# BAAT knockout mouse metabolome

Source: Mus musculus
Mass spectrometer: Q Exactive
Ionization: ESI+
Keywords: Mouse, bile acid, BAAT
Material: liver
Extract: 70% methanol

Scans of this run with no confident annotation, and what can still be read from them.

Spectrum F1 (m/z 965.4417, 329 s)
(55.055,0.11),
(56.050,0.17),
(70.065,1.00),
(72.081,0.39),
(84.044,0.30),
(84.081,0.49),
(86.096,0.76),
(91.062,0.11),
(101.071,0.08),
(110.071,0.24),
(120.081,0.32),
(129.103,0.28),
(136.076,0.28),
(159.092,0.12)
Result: By mass alone: 159.092 C10H11N2+, 136.076 C8H10NO+, 110.071 C5H8N3+, 101.071 C4H9N2O+, 86.096 C5H12N+, 84.081 C5H10N+, 84.044 C4H6NO+, 72.081 C4H10N+, 70.065 C4H8N+, 56.050 C3H6N+, 55.055 C4H7+.

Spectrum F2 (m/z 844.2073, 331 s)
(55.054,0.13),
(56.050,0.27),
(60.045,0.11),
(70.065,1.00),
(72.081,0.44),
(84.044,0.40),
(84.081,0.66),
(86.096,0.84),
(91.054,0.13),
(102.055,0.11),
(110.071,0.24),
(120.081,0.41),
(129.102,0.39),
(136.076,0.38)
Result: By mass alone: 136.076 C8H10NO+, 110.071 C5H8N3+, 102.055 C4H8NO2+, 91.054 C7H7+, 86.096 C5H12N+, 84.081 C5H10N+, 84.044 C4H6NO+, 72.081 C4H10N+, 70.065 C4H8N+, 60.045 C2H6NO+, 56.050 C3H6N+, 55.054 C4H7+.

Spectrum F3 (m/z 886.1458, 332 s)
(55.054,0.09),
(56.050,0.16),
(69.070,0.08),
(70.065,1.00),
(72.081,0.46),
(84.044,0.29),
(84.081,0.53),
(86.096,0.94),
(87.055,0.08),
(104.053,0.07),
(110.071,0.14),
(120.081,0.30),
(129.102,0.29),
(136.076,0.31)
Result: By mass alone: 136.076 C8H10NO+, 110.071 C5H8N3+, 87.055 C3H7N2O+, 86.096 C5H12N+, 84.081 C5H10N+, 84.044 C4H6NO+, 72.081 C4H10N+, 70.065 C4H8N+, 69.070 C5H9+, 56.050 C3H6N+, 55.054 C4H7+.

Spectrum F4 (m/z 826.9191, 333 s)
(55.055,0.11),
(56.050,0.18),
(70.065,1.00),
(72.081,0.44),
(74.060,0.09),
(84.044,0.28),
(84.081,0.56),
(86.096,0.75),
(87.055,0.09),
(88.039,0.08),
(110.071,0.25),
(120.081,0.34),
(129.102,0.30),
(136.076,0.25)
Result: By mass alone: 136.076 C8H10NO+, 110.071 C5H8N3+, 88.039 C3H6NO2+, 87.055 C3H7N2O+, 86.096 C5H12N+, 84.081 C5H10N+, 84.044 C4H6NO+, 74.060 C3H8NO+, 72.081 C4H10N+, 70.065 C4H8N+, 56.050 C3H6N+, 55.055 C4H7+.

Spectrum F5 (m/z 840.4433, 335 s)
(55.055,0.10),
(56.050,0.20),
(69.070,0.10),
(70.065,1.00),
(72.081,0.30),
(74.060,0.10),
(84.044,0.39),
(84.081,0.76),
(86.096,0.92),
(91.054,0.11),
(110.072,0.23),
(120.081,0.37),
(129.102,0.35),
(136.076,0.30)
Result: By mass alone: 136.076 C8H10NO+, 110.072 C5H8N3+, 91.054 C7H7+, 86.096 C5H12N+, 84.081 C5H10N+, 84.044 C4H6NO+, 74.060 C3H8NO+, 72.081 C4H10N+, 70.065 C4H8N+, 69.070 C5H9+, 56.050 C3H6N+, 55.055 C4H7+.

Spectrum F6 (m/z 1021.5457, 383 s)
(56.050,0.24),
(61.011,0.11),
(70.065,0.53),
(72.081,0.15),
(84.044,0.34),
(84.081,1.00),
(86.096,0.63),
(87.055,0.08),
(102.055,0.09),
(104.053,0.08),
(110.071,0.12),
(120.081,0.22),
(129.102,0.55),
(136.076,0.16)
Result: By mass alone: 136.076 C8H10NO+, 110.071 C5H8N3+, 102.055 C4H8NO2+, 87.055 C3H7N2O+, 86.096 C5H12N+, 84.081 C5H10N+, 84.044 C4H6NO+, 72.081 C4H10N+, 70.065 C4H8N+, 56.050 C3H6N+.

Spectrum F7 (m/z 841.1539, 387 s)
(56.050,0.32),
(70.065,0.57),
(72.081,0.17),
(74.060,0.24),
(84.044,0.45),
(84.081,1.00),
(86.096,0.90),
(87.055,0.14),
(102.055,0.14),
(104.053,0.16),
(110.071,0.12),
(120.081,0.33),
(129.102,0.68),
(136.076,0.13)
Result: By mass alone: 136.076 C8H10NO+, 110.071 C5H8N3+, 102.055 C4H8NO2+, 87.055 C3H7N2O+, 86.096 C5H12N+, 84.081 C5H10N+, 84.044 C4H6NO+, 74.060 C3H8NO+, 72.081 C4H10N+, 70.065 C4H8N+, 56.050 C3H6N+.

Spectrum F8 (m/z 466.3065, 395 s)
(83.060,0.09) C4H7N2+,
(95.061,0.06) C5H7N2+,
(104.107,0.06) C5H14NO+,
(110.071,1.00) C5H8N3+,
(119.976,0.04),
(154.061,0.04),
(156.077,0.38) C6H10N3O2+,
(264.146,0.04),
(299.351,0.05),
(340.273,0.04),
(366.897,0.04),
(466.304,0.31) precursor
Result: [M+H]+ of C28H39N3O3; probably His-C22:6, CCC=CCC=CCC=CCC=CCC=CCC=CCCC(=O)NC(Cc1ncc[nH]1)C(=O)O or a near isomer. Likely class: Carboxylic acids and derivatives. Estimated probability 0.75.
Candidates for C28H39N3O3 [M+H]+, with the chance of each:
  0.12 His-C22:6, CCC=CCC=CCC=CCC=CCC=CCC=CCCC(=O)NC(Cc1ncc[nH]1)C(=O)O
  0.88 other

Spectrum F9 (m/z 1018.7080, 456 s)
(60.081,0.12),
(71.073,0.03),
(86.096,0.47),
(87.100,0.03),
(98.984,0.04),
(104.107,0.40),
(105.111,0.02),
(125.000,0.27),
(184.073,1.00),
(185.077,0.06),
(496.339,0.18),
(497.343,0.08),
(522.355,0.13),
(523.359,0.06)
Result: By mass alone: 104.107 C5H14NO+, 86.096 C5H12N+, 60.081 C3H10N+.

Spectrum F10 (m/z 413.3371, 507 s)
(57.070,0.07) C4H9+,
(81.070,0.05) C6H9+,
(83.060,0.24) C4H7N2+,
(84.044,0.66) C4H6NO+,
(85.101,0.05) C6H13+,
(101.071,0.05) C4H9N2O+,
(102.056,0.06) C4H8NO2+,
(129.066,0.38) C5H9N2O2+,
(130.050,1.00) C5H8NO3+,
(147.077,0.27) C5H11N2O3+,
(149.863,0.05),
(150.058,0.05),
(284.294,0.06) C18H38NO+ (C5H7NO3 lost),
(402.095,0.05)
Result: [M+H]+ of C23H44N2O4; a weak lead is N-Stearoyl glutamine, CCCCCCCCCCCCCCCCCC(=O)NC(CCC(N)=O)C(=O)O or something close to it. Likely class: Carboxylic acids and derivatives. Estimated probability 0.56.
Candidates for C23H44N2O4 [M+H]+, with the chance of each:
  0.56 N-Stearoyl glutamine, CCCCCCCCCCCCCCCCCC(=O)NC(CCC(N)=O)C(=O)O
  0.44 other
